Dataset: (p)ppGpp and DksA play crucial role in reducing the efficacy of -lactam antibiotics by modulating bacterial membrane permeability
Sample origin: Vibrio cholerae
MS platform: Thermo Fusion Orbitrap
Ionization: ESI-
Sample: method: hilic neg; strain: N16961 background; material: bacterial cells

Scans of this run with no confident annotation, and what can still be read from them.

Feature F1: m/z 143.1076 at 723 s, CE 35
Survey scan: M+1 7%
1) (56.9044, 2)
2) (59.0135, 100) <C2H3O2- (loss of C6H12)>
3) (61.0178, 2)
4) (80.9164, 3)
5) (120.1216, 2)
6) (132.9533, 2)
7) (143.1074, 33) <C8H15O2- (precursor)>
-> C8H15O2-; most likely C8H16O2 as [M-H]-. No structure assigned. (p = 0.85).
Chance of each structure for C8H16O2 [M-H]-: octanoate, CCCCCCCC(=O)O (27%); Hexyl acetate, CCCCCCOC(C)=O (6%); something else (67%)

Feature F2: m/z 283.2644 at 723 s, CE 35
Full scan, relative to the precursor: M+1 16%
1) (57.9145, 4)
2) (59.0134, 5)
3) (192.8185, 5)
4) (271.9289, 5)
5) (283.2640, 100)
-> Ion formula probably C18H35O2-.

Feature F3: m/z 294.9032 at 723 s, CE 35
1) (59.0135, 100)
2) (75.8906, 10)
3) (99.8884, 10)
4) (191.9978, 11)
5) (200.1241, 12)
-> Likely salt cluster ion: C4H6O8ClK2-. A better scan would help confirm this. (p = 0.94)

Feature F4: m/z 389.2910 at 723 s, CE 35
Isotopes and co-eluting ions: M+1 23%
1) (59.0135, 100) <C2H3O2->
2) (83.1137, 7)
3) (89.8754, 5)
4) (108.1356, 7)
5) (110.8910, 5)
6) (122.9494, 6)
7) (192.9585, 9)
8) (200.1977, 5)
-> Ion formula probably C21H41O6-. (p = 0.89)

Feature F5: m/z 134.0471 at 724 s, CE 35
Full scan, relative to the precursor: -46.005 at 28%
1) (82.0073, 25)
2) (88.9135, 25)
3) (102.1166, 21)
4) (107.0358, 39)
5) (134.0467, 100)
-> Ion formula C5H4N5-; adduct and structure open.

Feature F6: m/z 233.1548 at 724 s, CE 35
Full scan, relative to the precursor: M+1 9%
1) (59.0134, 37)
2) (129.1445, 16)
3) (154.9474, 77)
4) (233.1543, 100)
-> Ion formula probably C15H21O2-.

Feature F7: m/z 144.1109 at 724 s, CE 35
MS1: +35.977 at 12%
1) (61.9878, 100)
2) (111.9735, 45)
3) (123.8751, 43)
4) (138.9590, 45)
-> Ion formula probably C8H15O2-. What was isolated is the M+1 isotope of that ion.

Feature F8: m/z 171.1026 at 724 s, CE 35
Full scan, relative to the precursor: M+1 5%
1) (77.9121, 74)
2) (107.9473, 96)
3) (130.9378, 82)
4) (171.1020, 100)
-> Ion formula probably C9H15O3-. Some main peaks are unassigned, so the spectrum may be mixed.

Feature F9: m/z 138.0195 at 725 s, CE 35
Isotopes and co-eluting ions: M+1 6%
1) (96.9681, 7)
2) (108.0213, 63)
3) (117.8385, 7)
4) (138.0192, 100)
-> C6H4NO3-; most likely C6H5NO3 as [M-H]-. No structure assigned.

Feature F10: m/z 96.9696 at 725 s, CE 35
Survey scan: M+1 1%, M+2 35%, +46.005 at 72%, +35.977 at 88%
1) (58.0595, 8)
2) (59.9961, 9)
3) (60.9928, 100) <CHO3- (loss of HCl)>
4) (78.9587, 84) <CClO2- (loss of H2O)>
-> CH2ClO3-; most likely CH3ClO3 as [M-H]-. No structure assigned. A better scan would help confirm this. (p = 0.78).
Chance of each structure: chloromethanetriol, OC(O)(O)Cl as [M-H]- (23%); Carbonic acid, O=C(O)O as [M+Cl]- (6%); something else (71%)

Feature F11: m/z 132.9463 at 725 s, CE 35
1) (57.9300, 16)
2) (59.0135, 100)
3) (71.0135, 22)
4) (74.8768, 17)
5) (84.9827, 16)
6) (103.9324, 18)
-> No formula scored well. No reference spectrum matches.

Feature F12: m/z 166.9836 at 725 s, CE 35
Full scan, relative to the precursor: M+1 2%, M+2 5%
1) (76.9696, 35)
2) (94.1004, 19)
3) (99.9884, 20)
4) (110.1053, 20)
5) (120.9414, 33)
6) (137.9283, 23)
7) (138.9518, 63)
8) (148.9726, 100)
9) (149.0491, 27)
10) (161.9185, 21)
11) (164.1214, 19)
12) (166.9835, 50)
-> Likely inorganic or metal-containing ion. (p = 0.80)

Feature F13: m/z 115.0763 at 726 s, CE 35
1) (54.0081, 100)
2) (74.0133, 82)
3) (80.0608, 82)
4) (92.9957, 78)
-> Ion formula probably C6H11O2-. A better scan would help confirm this. Some main peaks are unassigned, so the spectrum may be mixed. The spectrum may be mixed.

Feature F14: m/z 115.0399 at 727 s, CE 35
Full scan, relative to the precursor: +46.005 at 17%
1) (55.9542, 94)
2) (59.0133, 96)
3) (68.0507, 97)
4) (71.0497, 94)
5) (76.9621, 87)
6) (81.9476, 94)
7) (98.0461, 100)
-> Ion formula probably C5H7O3-. Some main peaks are unassigned, so the spectrum may be mixed.

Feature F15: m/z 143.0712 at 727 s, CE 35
1) (59.0135, 100) <C2H3O2- (loss of C5H8O)>
2) (75.0921, 3)
3) (80.9164, 4)
4) (94.8803, 3)
-> C7H11O3-; most likely C7H12O3 as [M-H]-. No structure assigned. (p = 0.86) The spectrum may be mixed.

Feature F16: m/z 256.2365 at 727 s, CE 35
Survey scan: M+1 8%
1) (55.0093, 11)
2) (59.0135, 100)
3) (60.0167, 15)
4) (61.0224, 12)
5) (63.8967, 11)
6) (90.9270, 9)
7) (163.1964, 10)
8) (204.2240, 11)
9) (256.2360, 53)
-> C16H31O2-; most likely C16H32O2 as [M-H]-. No structure assigned. What was isolated is the M+1 isotope of that ion. (p = 0.86)

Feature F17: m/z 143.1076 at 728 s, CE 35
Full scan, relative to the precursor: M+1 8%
1) (59.0135, 100) <C2H3O2- (loss of C6H12)>
2) (75.9189, 3)
3) (80.0603, 4)
4) (80.9164, 5)
5) (83.0499, 4)
6) (102.0090, 3)
7) (135.8769, 3)
8) (143.1073, 33) <C8H15O2- (precursor)>
-> C8H15O2-; most likely C8H16O2 as [M-H]-. No structure assigned. (p = 0.75).
Chance of each structure for C8H16O2 [M-H]-: Hexyl acetate, CCCCCCOC(C)=O (15%); Methyl heptanoate, CCCCCCC(=O)OC (11%); 3,3-dimethylhexanoic acid, CCCC(C)(C)CC(=O)O (6%); Isopropyl isovalerate, CC(C)CC(=O)OC(C)C (5%); octanoate, CCCCCCCC(=O)O (5%); something else (58%)

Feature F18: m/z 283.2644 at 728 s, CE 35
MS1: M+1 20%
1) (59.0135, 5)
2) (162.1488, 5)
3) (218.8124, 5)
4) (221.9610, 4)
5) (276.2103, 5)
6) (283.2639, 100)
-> C18H35O2-; most likely C18H36O2 as [M-H]-. No structure assigned.

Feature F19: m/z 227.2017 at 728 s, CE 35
1) (54.0081, 5)
2) (59.0135, 100) <C2H3O2- (loss of C12H24)>
3) (76.9315, 5)
4) (87.1146, 5)
5) (166.9833, 27)
6) (227.2016, 32) <C14H27O2- (precursor)>
-> C14H27O2-; most likely C14H28O2 as [M-H]-. No structure assigned. (p = 0.75) The spectrum may be mixed.
Chance of each structure for C14H28O2 [M-H]-: Dodecyl acetate, CCCCCCCCCCCCOC(C)=O (25%); something else (75%)

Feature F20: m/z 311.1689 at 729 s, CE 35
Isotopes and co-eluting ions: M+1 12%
1) (59.0134, 36) <C2H3O2->
2) (148.8691, 12)
3) (155.0202, 13)
4) (183.0117, 43) <C8H7O3S- (loss of C9H20)>
5) (184.0195, 20) <C8H8O3S-•>
6) (311.1682, 100) <C17H27O3S- (precursor)>
-> Ion formula probably C17H27O3S-. A better scan would help confirm this. (p = 0.80)

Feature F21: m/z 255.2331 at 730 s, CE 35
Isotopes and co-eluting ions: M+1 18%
1) (59.0135, 100) <C2H3O2- (loss of C14H28)>
2) (95.1055, 2)
3) (116.9718, 3)
4) (156.9903, 4)
5) (255.2328, 82) <C16H31O2- (precursor)>
-> C16H31O2-; most likely C16H32O2 as [M-H]-. No structure assigned. (p = 0.79).
Chance of each structure for C16H32O2 [M-H]-: Palmitic acid, CCCCCCCCCCCCCCCC(=O)O (35%); Tetradecyl acetate, CCCCCCCCCCCCCCOC(C)=O (11%); something else (54%)

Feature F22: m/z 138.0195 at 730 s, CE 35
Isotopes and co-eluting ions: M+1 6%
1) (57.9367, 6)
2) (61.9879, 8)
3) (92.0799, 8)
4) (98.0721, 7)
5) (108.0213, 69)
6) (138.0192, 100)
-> Ion formula C6H4NO3-; adduct and structure open.

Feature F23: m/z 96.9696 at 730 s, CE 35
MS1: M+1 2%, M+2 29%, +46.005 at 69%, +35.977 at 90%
1) (52.0796, 8)
2) (60.9928, 100) <CHO3- (loss of HCl)>
3) (69.9295, 11)
4) (71.0348, 8)
5) (78.9587, 93) <CClO2- (loss of H2O)>
-> CH2ClO3-; most likely CH3ClO3 as [M-H]-. No structure assigned. A better scan would help confirm this. (p = 0.78).
Chance of each structure: chloromethanetriol, OC(O)(O)Cl as [M-H]- (23%); Carbonic acid, O=C(O)O as [M+Cl]- (6%); something else (71%)

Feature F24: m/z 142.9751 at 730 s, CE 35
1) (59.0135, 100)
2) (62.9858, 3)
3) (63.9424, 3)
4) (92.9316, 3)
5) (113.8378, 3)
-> Ion formula probably C2H4ClO5-. Another ion of the same compound would help confirm this. (p = 0.83) The spectrum may be mixed.

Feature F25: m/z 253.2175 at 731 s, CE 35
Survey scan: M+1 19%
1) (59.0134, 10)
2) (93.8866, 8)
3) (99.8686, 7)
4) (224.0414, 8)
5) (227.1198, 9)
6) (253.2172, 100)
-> Ion formula probably C16H29O2-.
